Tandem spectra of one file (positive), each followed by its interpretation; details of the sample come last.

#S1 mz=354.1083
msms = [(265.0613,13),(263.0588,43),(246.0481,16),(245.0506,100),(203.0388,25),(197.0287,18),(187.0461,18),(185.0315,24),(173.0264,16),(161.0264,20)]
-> Ranked ion formulas (unconfirmed): C16H18F2N3O2S+, score 0.86. The first would be C16H17F2N3O2S as [M+H]+. Retention time: 0.2 min.

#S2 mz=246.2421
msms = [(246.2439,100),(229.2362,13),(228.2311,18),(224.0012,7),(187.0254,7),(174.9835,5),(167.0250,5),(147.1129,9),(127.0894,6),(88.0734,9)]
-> Best ion formula, uncertain: C14H32NO2+. Retention time: 4.6 min.

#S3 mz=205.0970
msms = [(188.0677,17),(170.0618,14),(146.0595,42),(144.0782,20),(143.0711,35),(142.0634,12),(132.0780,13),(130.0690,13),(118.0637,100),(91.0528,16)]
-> Ion formula C11H13N2O2+; adduct and structure open. A better scan would help confirm this. Retention time: 0.9 min.

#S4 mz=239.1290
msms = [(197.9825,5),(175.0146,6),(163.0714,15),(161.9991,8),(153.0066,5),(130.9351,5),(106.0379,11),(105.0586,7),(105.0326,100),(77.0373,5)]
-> C13H19O4+; most likely C13H18O4 as [M+H]+. No structure assigned. Likely class: Benzene and substituted derivatives. A better scan would help confirm this. Retention time: 4.5 min.
Annotated peaks: 105.0326: C7H5O+
Candidates for C13H18O4 [M+H]+, with the chance of each: 0.06 1-(2-hydroxypropoxy)propan-2-yl benzoate, CC(O)COCC(C)OC(=O)c1ccccc1; 0.05 2-(2-hydroxypropoxy)propyl benzoate, CC(O)COC(C)COC(=O)c1ccccc1; 0.04 3-(3-hydroxypropoxy)propyl benzoate, O=C(OCCCOCCCO)c1ccccc1; 0.85 none of these

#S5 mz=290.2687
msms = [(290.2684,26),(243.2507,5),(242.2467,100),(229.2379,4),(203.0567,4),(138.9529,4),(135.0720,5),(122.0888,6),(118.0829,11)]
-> Best ion formula, uncertain: C16H36NO3+. Retention time: 5.4 min.
Annotated peaks: 242.2467: C15H32NO+ loss of CH4O2; 290.2684: precursor

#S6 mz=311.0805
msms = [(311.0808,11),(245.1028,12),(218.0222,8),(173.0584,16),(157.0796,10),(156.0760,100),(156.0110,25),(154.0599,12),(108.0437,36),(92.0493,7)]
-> Likely Sulfadimethoxine, COc1cc(NS(=O)(=O)c2ccc(N)cc2)nc(OC)n1 (C12H14N4O4S, [M+H]+). Retention time: 3.9 min.
Annotated peaks: 92.0493: C6H6N+ (*c1ccc(N)cc1); 108.0437: C6H6NO+; 156.0110: C6H6NO2S+ (*S(=O)(=O)c1ccc(N)cc1); 156.0760: C6H10N3O2+ (*Nc1cc(OC)nc(OC)n1); 173.0584: C9H7N3O+•; 218.0222: C6H8N3O4S+ (*S(=O)(=O)Nc1cc(OC)nc(OC)n1); 245.1028: C12H13N4O2+ loss of H2O2S; 311.0808: precursor
Candidates for C12H14N4O4S [M+H]+, with the chance of each: 0.78 Sulfadimethoxine, COc1cc(NS(=O)(=O)c2ccc(N)cc2)nc(OC)n1; 0.09 sulphamoprine, COc1cc(OC)nc(NS(=O)(=O)c2ccc(N)cc2)n1; 0.05 Sulfadoxine, COc1ncnc(NS(=O)(=O)c2ccc(N)cc2)c1OC; 0.08 none of these

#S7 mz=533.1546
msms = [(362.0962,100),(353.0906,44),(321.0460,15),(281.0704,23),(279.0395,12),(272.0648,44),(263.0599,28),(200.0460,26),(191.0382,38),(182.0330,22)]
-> Neutral losses: C6H12O6 to 353.0906. Ranked ion formulas (unconfirmed): C20H29N4O11S+, score 0.15. Retention time: 0.4 min.

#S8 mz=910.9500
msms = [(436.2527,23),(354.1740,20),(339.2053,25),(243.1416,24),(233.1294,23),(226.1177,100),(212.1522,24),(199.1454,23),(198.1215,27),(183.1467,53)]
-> Not annotated. Retention time: 5.0 min.

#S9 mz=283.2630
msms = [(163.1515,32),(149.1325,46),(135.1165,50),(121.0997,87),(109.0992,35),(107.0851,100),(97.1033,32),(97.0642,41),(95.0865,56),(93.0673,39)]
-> Ion formula C18H35O2+; adduct and structure open. A better scan would help confirm this. Retention time: 8.5 min.
Annotated peaks: 95.0865: C7H11+; 97.0642: C6H9O+; 107.0851: C8H11+; 135.1165: C10H15+; 149.1325: C11H17+

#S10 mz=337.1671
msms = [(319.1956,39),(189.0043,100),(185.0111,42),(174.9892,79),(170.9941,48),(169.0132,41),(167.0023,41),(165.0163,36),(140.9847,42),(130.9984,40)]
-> Reads as metal adduct ion. Retention time: 8.2 min.

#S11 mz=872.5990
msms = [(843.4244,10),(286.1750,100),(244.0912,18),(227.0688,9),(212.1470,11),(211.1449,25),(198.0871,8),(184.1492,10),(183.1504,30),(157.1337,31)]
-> Fragments with one fitting formula: 157.1337 C8H17N2O+. Retention time: 3.7 min.

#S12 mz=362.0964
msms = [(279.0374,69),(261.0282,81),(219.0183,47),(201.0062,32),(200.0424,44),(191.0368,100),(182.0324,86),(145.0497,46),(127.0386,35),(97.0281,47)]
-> Neutral losses: C6H10O5 to 200.0424, C6H12O6 to 182.0324. Retention time: 0.4 min.

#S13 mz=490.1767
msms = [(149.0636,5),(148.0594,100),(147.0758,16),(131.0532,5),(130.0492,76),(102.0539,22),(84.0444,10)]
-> Reads as magnesium adduct ion (MgC17H30N4O11+). Retention time: 0.3 min.

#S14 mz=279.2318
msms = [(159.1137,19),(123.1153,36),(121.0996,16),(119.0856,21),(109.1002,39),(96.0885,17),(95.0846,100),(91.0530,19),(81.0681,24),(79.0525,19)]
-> Ion formula C18H31O2+; adduct and structure open. A better scan would help confirm this. Retention time: 7.7 min.

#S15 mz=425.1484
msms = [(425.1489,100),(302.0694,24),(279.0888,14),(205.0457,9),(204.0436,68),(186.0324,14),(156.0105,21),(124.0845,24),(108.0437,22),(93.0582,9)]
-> Best ion formula, uncertain: C18H25N4O6S+. Retention time: 2.6 min.
Annotated peaks: 93.0582: C6H7N+•; 108.0437: C6H6NO+; 156.0105: C6H6NO2S+; 186.0324: C6H8N3O2S+; 302.0694: C12H16NO6S+; 425.1489: precursor
Candidates for C18H24N4O6S [M+H]+, with the chance of each: 0.15 Cc1cc(C)nc(NS(=O)(=O)c2ccc(NC3OC(C)C(O)C(O)C3O)cc2)n1 (in silico); 0.85 none of these

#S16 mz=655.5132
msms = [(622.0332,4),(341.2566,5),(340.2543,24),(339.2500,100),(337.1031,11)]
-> Best ion formula, uncertain: C36H72NaO8+. Retention time: 7.6 min.
Annotated peaks: 339.2500: C18H36NaO4+

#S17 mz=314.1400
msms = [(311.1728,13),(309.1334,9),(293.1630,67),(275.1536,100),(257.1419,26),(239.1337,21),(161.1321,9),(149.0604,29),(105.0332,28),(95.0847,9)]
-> Best ion formula, uncertain: C18H20NO4+. A better scan would help confirm this. Much of the strong signal is not assigned to this ion. Retention time: 7.1 min.

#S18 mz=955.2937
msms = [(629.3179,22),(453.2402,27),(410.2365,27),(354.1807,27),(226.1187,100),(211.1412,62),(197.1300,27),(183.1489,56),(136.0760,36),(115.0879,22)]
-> Fragments with one fitting formula: 136.0760 C8H10NO+. Often a marker: 136.0760 (tyrosine immonium); isomers are possible. Retention time: 5.1 min.

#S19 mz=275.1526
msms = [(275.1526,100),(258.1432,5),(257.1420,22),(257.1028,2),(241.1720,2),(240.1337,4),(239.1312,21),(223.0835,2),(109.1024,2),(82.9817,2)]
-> Neutral losses: H2O to 257.1420, 2 H2O to 239.1312. Retention time: 7.0 min.

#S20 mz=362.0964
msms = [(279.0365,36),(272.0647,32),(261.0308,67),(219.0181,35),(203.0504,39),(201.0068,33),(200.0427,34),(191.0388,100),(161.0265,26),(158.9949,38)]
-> Neutral losses: C6H10O5 to 200.0427. Retention time: 0.9 min.

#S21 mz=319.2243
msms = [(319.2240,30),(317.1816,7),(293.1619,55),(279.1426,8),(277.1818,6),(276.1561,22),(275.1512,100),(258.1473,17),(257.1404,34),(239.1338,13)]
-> Best ion formula, uncertain: C18H32NaO3+. Another ion of the same compound would help confirm this. Much of the strong signal is not assigned to this ion. Retention time: 7.0 min.

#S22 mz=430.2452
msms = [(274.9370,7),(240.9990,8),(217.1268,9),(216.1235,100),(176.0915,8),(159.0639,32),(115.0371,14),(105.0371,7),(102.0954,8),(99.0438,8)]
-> Best ion formula, uncertain: C21H36NO8+. A better scan would help confirm this. Retention time: 3.4 min.
Annotated peaks: 99.0438: C5H7O2+; 176.0915: C7H14NO4+; 216.1235: C10H18NO4+

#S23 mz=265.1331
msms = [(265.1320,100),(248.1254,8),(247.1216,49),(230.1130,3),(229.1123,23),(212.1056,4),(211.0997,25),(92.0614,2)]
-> Best ion formula, uncertain: C17H17N2O+. A better scan would help confirm this. Retention time: 6.1 min.

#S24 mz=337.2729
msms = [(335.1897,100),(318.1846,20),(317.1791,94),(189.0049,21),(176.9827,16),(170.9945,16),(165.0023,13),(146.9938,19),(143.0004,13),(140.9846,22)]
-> Best ion formula, uncertain: C21H37O3+. A better scan would help confirm this. Much of the strong signal is not assigned to this ion. Retention time: 7.7 min.

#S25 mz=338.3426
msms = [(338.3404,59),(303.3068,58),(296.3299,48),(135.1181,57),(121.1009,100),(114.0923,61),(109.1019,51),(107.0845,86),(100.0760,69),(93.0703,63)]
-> C22H44NO+; most likely C22H43NO as [M+H]+. No structure assigned. Likely class: Fatty Acyls. Retention time: 9.2 min.
Annotated peaks: 93.0703: C7H9+; 100.0760: C5H10NO+; 109.1019: C8H13+; 114.0923: C6H12NO+; 121.1009: C9H13+; 296.3299: C20H42N+ loss of C2H2O; 338.3404: precursor

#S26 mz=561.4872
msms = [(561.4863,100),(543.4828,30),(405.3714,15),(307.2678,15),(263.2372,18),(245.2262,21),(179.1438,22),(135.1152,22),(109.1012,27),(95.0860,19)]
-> Best ion formula, uncertain: C36H65O4+. Retention time: 8.2 min.

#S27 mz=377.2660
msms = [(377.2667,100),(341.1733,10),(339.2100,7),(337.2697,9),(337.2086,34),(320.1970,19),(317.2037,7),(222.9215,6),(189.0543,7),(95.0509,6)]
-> Best ion formula, uncertain: C21H38NaO4+. Another ion of the same compound would help confirm this. Retention time: 7.6 min.

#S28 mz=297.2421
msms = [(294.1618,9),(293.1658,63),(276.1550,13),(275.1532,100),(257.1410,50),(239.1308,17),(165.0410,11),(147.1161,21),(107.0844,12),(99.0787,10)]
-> Best ion formula, uncertain: C18H33O3+. Much of the strong signal is not assigned to this ion. Retention time: 7.0 min.

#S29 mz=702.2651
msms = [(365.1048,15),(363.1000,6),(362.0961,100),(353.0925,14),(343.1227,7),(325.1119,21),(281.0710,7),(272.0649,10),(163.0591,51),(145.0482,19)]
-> No annotation. Retention time: 0.4 min.

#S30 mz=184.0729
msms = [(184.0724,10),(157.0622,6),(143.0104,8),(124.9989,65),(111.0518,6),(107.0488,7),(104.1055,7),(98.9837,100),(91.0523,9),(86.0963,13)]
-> Ion formula C5H15NO4P+; adduct and structure open. A better scan would help confirm this. Retention time: 0.3 min.
Annotated peaks: 86.0963: C5H12N+ loss of H3PO4; 98.9837: H4O4P+ loss of C5H11N; 124.9989: C2H6O4P+ loss of C3H9N; 157.0622: C4H14O4P+ loss of HCN; 184.0724: precursor

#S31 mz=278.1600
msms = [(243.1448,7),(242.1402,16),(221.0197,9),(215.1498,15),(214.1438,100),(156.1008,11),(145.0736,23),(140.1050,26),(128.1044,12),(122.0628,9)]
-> Ion formula C12H24NO6+; adduct and structure open. A better scan would help confirm this. Retention time: 0.5 min.
Annotated peaks: 214.1438: C11H20NO3+ loss of CH2O2 + H2O
Candidates for C12H23NO6 [M+H]+, with the chance of each: 0.08 beta-anthropyranose, COC1C(O)OC(C)C(NC(=O)CC(C)(C)O)C1O; 0.04 O=C(O)CCCCCN1CC(O)C(O)C(O)C1CO; 0.88 none of these

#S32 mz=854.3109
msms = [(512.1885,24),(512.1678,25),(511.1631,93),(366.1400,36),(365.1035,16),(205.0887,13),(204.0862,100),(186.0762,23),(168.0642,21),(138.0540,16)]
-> Likely Glycan LNFP I, CC(=O)NC1C(OC2C(O)C(CO)OC(OC3C(CO)OC(O)C(O)C3O)C2O)OC(CO)C(O)C1OC1OC(CO)C(O)C(O)C1OC1OC(C)C(O)C(O)C1O or a close isomer (C32H55NO25, [M+H]+). A better scan would help confirm this. Retention time: 0.5 min.
Annotated peaks: 138.0540: C7H8NO2+; 186.0762: C8H12NO4+; 204.0862: C8H14NO5+; 365.1035: C21H17O6+; 366.1400: C14H24NO10+; 511.1631: C20H31O15+
Candidates for C32H55NO25 [M+H]+, with the chance of each: 0.04 CC(=O)NC1C(OC2C(CO)OC(OC3C(CO)OC(O)C(O)C3O)C(O)C2O)OC(CO)C(OC2OC(CO)C(O)C(O)C2O)C1OC1OC(C)C(O)C(O)C1O; 0.04 Glycan LNFP III, CC(=O)NC1C(OC2C(O)C(CO)OC(OC3C(CO)OC(O)C(O)C3O)C2O)OC(CO)C(OC2OC(CO)C(O)C(O)C2O)C1OC1OC(C)C(O)C(O)C1O; 0.04 Glycan LNFP I, CC(=O)NC1C(OC2C(O)C(CO)OC(OC3C(CO)OC(O)C(O)C3O)C2O)OC(CO)C(O)C1OC1OC(CO)C(O)C(O)C1OC1OC(C)C(O)C(O)C1O; 0.04 Lacto-N-fucopentaose-2, CC(=O)NC1C(OC2C(O)C(CO)OC(OC(C(O)CO)C(O)C(O)C=O)C2O)OC(CO)C(OC2OC(C)C(O)C(O)C2O)C1OC1OC(CO)C(O)C(O)C1O; 0.03 CC(=O)NC1C(OC2C(O)C(CO)OC(OC3C(CO)OC(O)C(O)C3O)C2O)OC(CO)C(OC2OC(C)C(O)C(O)C2O)C1OC1OC(CO)C(O)C(O)C1O; 0.81 none of these

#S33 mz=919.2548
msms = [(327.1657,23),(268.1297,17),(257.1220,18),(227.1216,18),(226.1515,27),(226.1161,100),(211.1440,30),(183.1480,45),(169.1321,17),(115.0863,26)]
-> Fragments with one fitting formula: 115.0863 C5H11N2O+. Retention time: 5.0 min.

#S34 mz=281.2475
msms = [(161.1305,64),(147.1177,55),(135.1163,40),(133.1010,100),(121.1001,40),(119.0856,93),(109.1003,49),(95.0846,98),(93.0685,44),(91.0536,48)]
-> Ion formula C18H33O2+; adduct and structure open. A better scan would help confirm this. Retention time: 8.1 min.
Annotated peaks: 91.0536: C7H7+; 95.0846: C7H11+; 109.1003: C8H13+; 119.0856: C9H11+; 133.1010: C10H13+; 135.1163: C10H15+; 147.1177: C11H15+

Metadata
Sample origin: Homo sapiens
MS platform: maXis
Study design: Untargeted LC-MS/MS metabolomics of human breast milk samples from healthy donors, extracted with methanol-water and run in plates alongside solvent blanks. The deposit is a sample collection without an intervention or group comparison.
Sample: clinical group: healthy; method: positive ESI, C18 RP-UPLC, maXis Impact, 10 uL injection; extract: methanol-water (4:1); material: breast milk
